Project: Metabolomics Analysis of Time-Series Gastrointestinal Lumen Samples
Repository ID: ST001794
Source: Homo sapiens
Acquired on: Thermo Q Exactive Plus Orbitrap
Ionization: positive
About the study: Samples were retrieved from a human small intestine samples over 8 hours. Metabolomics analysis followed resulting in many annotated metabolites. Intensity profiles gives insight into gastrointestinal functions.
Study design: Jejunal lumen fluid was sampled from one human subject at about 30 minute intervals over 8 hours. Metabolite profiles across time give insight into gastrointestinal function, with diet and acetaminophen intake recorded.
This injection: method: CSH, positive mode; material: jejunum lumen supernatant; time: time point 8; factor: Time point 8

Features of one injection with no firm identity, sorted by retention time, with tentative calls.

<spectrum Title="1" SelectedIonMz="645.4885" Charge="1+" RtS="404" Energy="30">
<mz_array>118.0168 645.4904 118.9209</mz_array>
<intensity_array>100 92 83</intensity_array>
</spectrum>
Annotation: The ion is C38H70KO5+. Another ion of the same compound would help confirm this.

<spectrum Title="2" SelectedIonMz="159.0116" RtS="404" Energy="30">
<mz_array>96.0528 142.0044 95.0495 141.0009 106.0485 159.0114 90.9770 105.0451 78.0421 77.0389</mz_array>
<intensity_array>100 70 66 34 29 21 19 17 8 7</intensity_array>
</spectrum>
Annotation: The ion is C6H7O3S+. Much of the strong signal is not assigned to this ion. The spectrum may be mixed.

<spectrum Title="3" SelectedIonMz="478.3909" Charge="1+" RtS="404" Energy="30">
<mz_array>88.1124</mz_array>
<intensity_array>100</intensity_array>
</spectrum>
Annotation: Best ion formula, uncertain: C29H52NO4+.
Peaks: 88.1124 C5H14N+

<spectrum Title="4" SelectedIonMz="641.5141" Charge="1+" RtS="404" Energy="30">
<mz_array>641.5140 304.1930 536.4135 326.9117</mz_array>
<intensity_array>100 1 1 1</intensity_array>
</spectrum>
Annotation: Best ion formula, uncertain: C39H70NaO5+. A better scan would help confirm this.

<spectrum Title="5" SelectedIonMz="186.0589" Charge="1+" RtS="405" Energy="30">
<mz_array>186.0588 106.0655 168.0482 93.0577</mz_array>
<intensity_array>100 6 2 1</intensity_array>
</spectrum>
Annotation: Best ion formula, uncertain: C8H12NO2S+. The call may need more than this one scan.
Peaks: 186.0588 C8H12NO2S+ precursor; 168.0482 C8H10NOS+; 106.0655 C7H8N+; 93.0577 C6H7N+•

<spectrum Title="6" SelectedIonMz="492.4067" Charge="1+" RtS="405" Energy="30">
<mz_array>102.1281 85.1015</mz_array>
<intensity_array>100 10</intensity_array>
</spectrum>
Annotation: Best ion formula, uncertain: C30H54NO4+.
Peaks: 85.1015 C6H13+

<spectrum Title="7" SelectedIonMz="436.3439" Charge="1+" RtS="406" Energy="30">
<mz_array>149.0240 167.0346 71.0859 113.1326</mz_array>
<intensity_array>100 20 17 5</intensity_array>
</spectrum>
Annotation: C26H46NO4+; most likely C26H42O4 as [M+NH4]+. No structure assigned.
Chance of each structure for C26H42O4 [M+NH4]+: Dinonyl phthalate, CCCCCCCCCOC(=O)c1ccccc1C(=O)OCCCCCCCCC, p=0.11; Octyl decyl phthalate, CCCCCCCCCCOC(=O)c1ccccc1C(=O)OCCCCCCCC, p=0.05; 1-O-heptyl 2-O-undecyl benzene-1,2-dicarboxylate, CCCCCCCCCCCOC(=O)c1ccccc1C(=O)OCCCCCCC, p=0.04; bis(2-ethylheptyl) benzene-1,2-dicarboxylate, CCCCCC(CC)COC(=O)c1ccccc1C(=O)OCC(CC)CCCCC, p=0.03; none of these, p=0.77
Peaks: 167.0346 C8H7O4+; 149.0240 C8H5O3+; 113.1326 C8H17+; 71.0859 C5H11+

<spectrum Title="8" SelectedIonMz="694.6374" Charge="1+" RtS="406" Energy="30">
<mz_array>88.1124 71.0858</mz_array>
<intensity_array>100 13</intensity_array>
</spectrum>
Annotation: Best ion formula, uncertain: C43H84NO5+.
Peaks: 71.0858 C5H11+
